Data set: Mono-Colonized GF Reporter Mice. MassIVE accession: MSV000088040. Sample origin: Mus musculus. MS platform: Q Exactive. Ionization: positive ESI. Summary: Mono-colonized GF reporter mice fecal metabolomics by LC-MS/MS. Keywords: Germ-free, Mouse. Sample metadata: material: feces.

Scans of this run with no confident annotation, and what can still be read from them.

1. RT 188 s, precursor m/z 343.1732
strong (>30%): 74.097 97.065 [C6H9O+] 101.060 [C5H9O2+] 109.065 [C7H9O+] 111.081 [C7H11O+] 113.060 [C6H9O2+] 123.042 [C5H8NaO2+] 123.081 139.076 [C8H11O2+] 169.086 [C9H13O3+] 213.111 [C9H18NaO4+] 255.120 [C11H20NaO5+] 343.173 [precursor]
medium (5-30%): 89.060 [C4H9O2+] 95.086 [C7H11+] 99.044 [C5H7O2+] 115.076 [C6H11O2+] 121.102 125.060 [C7H9O2+] 137.058 [C6H10NaO2+] 137.097 [C9H13O+] 181.085 [C8H14NaO3+]
-> Tentative composition C15H28NaO7+. This ion alone may not settle the call. Confidence 0.67.

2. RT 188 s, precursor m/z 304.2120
strong (>30%): 97.065 [C6H9O+] 99.044 [C5H7O2+] 109.065 [C7H9O+] 111.081 [C7H11O+] 115.076 [C6H11O2+] 123.081 125.096 [C8H13O+] 169.086
medium (5-30%): 95.086 [C7H11+] 101.060 [C5H9O2+] 107.086 [C8H11+] 109.101 [C8H13+] 111.044 [C6H7O2+] 113.060 [C6H9O2+] 121.101 123.117 [C9H15+] 127.076 [C7H11O2+] 167.107 [C10H15O2+] 193.123 [C12H17O2+] 209.118 [C12H17O3+] 227.128 [C12H19O4+] 269.175 [C15H25O4+]
-> Tentative composition C15H30NO5+. This ion alone may not settle the call. Confidence 0.82.

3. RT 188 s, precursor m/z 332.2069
strong (>30%): 97.065 [C6H9O+] 99.044 [C5H7O2+] 101.060 [C5H9O2+] 109.065 [C7H9O+] 111.044 [C6H7O2+] 111.081 [C7H11O+] 113.060 [C6H9O2+] 115.076 [C6H11O2+] 123.081 157.086 [C8H13O3+] 167.107 [C10H15O2+] 169.086 [C9H13O3+]
medium (5-30%): 59.050 [C3H7O+] 74.097 95.086 [C7H11+] 121.101 137.096 [C9H13O+] 153.091 [C9H13O2+] 191.107 209.117 237.112 [C13H17O4+] 255.123 [C13H19O5+]
-> Tentative composition C16H30NO6+. A better scan would help confirm this. Confidence 0.81.

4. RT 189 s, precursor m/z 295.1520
strong (>30%): 123.042 [C5H8NaO2+] 181.084 [C8H14NaO3+] 295.152 [precursor]
medium (5-30%): 97.065 [C6H9O+] 99.044 [C5H7O2+] 101.060 [C5H9O2+] 107.086 [C8H11+] 109.101 [C8H13+] 111.044 [C6H7O2+] 111.081 [C7H11O+] 119.086 [C9H11+] 121.102 123.081 137.058 [C6H10NaO2+] 137.096 [C9H13O+] 139.076 [C8H11O2+] 179.106 [C11H15O2+] 182.088 201.092 219.102 237.110 [C11H18NaO4+] 279.123
-> C14H24NaO5+; most likely C14H24O5 as [M+Na]+. No structure assigned. Confidence 0.79.

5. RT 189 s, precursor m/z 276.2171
strong (>30%): 59.050 [C3H7O+] 95.086 [C7H11+] 97.065 [C6H9O+] 101.060 [C5H9O2+] 111.081 [C7H11O+] 113.060 [C6H9O2+] 115.076 [C6H11O2+] 125.096 [C8H13O+] 127.076 [C7H11O2+] 131.071 [C6H11O3+] 153.091 177.128 [C12H17O+] 195.139 [C12H19O2+] 241.143
medium (5-30%): 73.065 [C4H9O+] 121.101 123.081 129.055 [C6H9O3+] 171.102 181.123 [C11H17O2+] 223.133 259.154
-> C14H30NO4+; most likely C14H26O4 as [M+NH4]+. No structure assigned. A better scan would help confirm this. Confidence 0.72.

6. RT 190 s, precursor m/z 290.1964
strong (>30%): 95.086 [C7H11+] 97.065 [C6H9O+] 99.044 [C5H7O2+] 101.060 [C5H9O2+] 123.081
medium (5-30%): 55.055 [C4H7+] 59.050 [C3H7O+] 67.055 [C5H7+] 98.068 99.081 [C6H11O+] 109.065 [C7H9O+] 109.101 [C8H13+] 111.081 [C7H11O+] 113.060 [C6H9O2+] 115.076 [C6H11O2+] 121.101 137.096 [C9H13O+] 149.096 [C10H13O+] 157.086 [C8H13O3+] 177.091 [C11H13O2+] 195.102 [C11H15O3+] 213.113 [C11H17O4+]
-> C14H28NO5+; most likely C14H24O5 as [M+NH4]+. No structure assigned. A better scan would help confirm this. Confidence 0.89.

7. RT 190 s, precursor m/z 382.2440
strong (>30%): 97.065 [C6H9O+] 99.044 [C5H7O2+] 101.060 [C5H9O2+] 123.081
medium (5-30%): 55.055 [C4H7+] 57.034 [C3H5O+] 59.050 [C3H7O+] 73.065 [C4H9O+] 83.049 [C5H7O+] 85.029 [C4H5O2+] 95.086 [C7H11+] 99.081 [C6H11O+] 111.081 [C7H11O+] 113.060 [C6H9O2+] 115.076 [C6H11O2+] 121.102 123.042 125.060 [C7H9O2+] 137.097 [C9H13O+] 141.091 [C8H13O2+] 165.091 [C10H13O2+] 251.125
-> C17H36NO8+; most likely C17H32O8 as [M+NH4]+. No structure assigned. Confidence 0.79.

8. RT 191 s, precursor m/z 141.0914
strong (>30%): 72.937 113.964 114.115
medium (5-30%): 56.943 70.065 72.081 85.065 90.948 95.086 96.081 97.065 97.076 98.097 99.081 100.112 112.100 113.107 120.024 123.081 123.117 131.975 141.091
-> Neutral losses: C2H2O to 99.081, CH2O2 to 95.086. Small ions: 99.081 C6H11O+, 97.076 C5H9N2+, 97.065 C6H9O+, 96.081 C6H10N+, 95.086 C7H11+, 85.065 C5H9O+, 72.081 C4H10N+, 70.065 C4H8N+. No formula scored well. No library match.

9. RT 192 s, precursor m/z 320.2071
strong (>30%): 97.065 [C6H9O+] 113.060 [C6H9O2+] 125.060 [C7H9O2+]
medium (5-30%): 57.034 [C3H5O+] 59.050 [C3H7O+] 95.086 [C7H11+] 98.068 99.044 [C5H7O2+] 99.081 [C6H11O+] 101.060 [C5H9O2+] 109.065 [C7H9O+] 111.044 [C6H7O2+] 111.081 [C7H11O+] 115.076 [C6H11O2+] 121.101 123.081 127.076 [C7H11O2+] 143.071 [C7H11O3+] 157.086 [C8H13O3+] 169.086 [C9H13O3+] 183.102 185.081
-> C15H30NO6+; most likely C15H26O6 as [M+NH4]+. No structure assigned. Confidence 0.80.

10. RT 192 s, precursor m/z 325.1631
strong (>30%): 121.101 123.042 [C5H8NaO2+] 123.081 325.163 [precursor]
medium (5-30%): 97.065 [C6H9O+] 99.044 [C5H7O2+] 101.060 [C5H9O2+] 109.065 [C7H9O+] 111.044 [C6H7O2+] 111.081 [C7H11O+] 113.060 [C6H9O2+] 133.101 [C10H13+] 137.058 [C6H10NaO2+] 137.097 [C9H13O+] 169.086 [C9H13O3+] 179.107 [C11H15O2+] 181.084 [C8H14NaO3+] 193.084 [C9H14NaO3+] 197.079 [C8H14NaO4+] 209.079 [C9H14NaO4+] 251.089 [C11H16NaO5+] 265.142 [C13H22NaO4+]
-> Tentative composition C15H26NaO6+. A better scan would help confirm this. Confidence 0.66.

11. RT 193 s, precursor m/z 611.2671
strong (>30%): 126.022 [C2H8NO3S+] 208.064 [C7H14NO4S+] 335.237 460.252 [C23H40O7S+•] 478.263
medium (5-30%): 197.133 [C15H17+] 199.149 [C15H19+] 209.133 225.164 [C17H21+] 227.143 [C16H19O+] 235.148 253.159 317.227 318.230 336.241 353.247 461.256 479.266 496.273 514.285 [C26H44NO7S+] 515.287 531.311 [C26H47N2O7S+]
-> C26H47N2O10S2+; most likely C26H43NO10S2 as [M+NH4]+. No structure assigned. Confidence 0.83.

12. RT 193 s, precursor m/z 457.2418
strong (>30%): 123.042 [C5H8NaO2+] 181.084 [C8H14NaO3+] 195.100 [C9H16NaO3+] 325.162 [C15H26NaO6+] 457.241 [precursor]
medium (5-30%): 97.065 [C6H9O+] 123.081 137.058 [C6H10NaO2+] 139.073 [C6H12NaO2+] 140.081 165.053 [C7H10NaO3+] 165.089 [C8H14NaO2+] 179.105 [C9H16NaO2+] 183.063 [C7H12NaO4+] 197.116 [C9H18NaO3+] 207.100 [C10H16NaO3+] 209.079 [C9H14NaO4+] 253.141 [C12H22NaO4+] 255.157 [C12H24NaO4+] 267.121 [C12H20NaO5+] 283.061 326.166
-> C21H38NaO9+; most likely C21H38O9 as [M+Na]+. No structure assigned. Confidence 0.79.
Candidates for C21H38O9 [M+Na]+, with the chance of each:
  C(COCC(COCCCOCC1CO1)OCCCOCC1CO1)COCC1CO1 13%
  none of these 87%

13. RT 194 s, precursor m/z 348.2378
strong (>30%): 97.065 [C6H9O+] 99.044 [C5H7O2+] 99.081 [C6H11O+] 101.060 [C5H9O2+] 111.081 [C7H11O+] 113.060 [C6H9O2+] 115.076 [C6H11O2+] 121.101 123.081 127.076 [C7H11O2+]
medium (5-30%): 74.097 83.049 [C5H7O+] 95.086 [C7H11+] 107.086 [C8H11+] 109.065 [C7H9O+] 125.060 [C7H9O2+] 125.096 [C8H13O+] 139.112 [C9H15O+] 153.091 [C9H13O2+] 169.086 [C9H13O3+] 171.102 [C9H15O3+] 348.238 [precursor]
-> C17H34NO6+; most likely C17H30O6 as [M+NH4]+. No structure assigned. A better scan would help confirm this. Confidence 0.73.

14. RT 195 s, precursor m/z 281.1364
strong (>30%): 123.081 281.136 [precursor]
medium (5-30%): 97.065 [C6H9O+] 109.065 [C7H9O+] 111.044 [C6H7O2+] 111.081 [C7H11O+] 113.060 [C6H9O2+] 121.101 125.060 [C7H9O2+] 133.102 [C10H13+] 137.096 [C9H13O+] 151.076 [C9H11O2+] 159.117 [C12H15+] 165.091 [C10H13O2+] 169.086 [C9H13O3+] 177.128 [C12H17O+] 193.121 [C10H18NaO2+] 219.137 [C12H20NaO2+] 235.132 [C12H20NaO3+] 247.133 263.126 [C13H20NaO4+] 265.143
-> Tentative composition C13H22NaO5+. A better scan would help confirm this. Confidence 0.69.

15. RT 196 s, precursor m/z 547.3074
strong (>30%): 126.022 [C2H8NO3S+] 156.033 [C3H10NO4S+]
medium (5-30%): 95.086 [C7H11+] 123.081 137.097 [C9H13O+] 138.022 [C3H8NO3S+] 159.117 [C12H15+] 161.133 [C12H17+] 208.064 [C7H14NO4S+] 209.133 227.143 [C16H19O+] 333.221 335.238 351.232 352.236 369.243 458.236 [C26H36NO4S+] 460.252 476.247 [C26H38NO5S+] 478.262 494.256 495.260
-> Tentative composition C26H47N2O8S+. A better scan would help confirm this. Confidence 0.69.
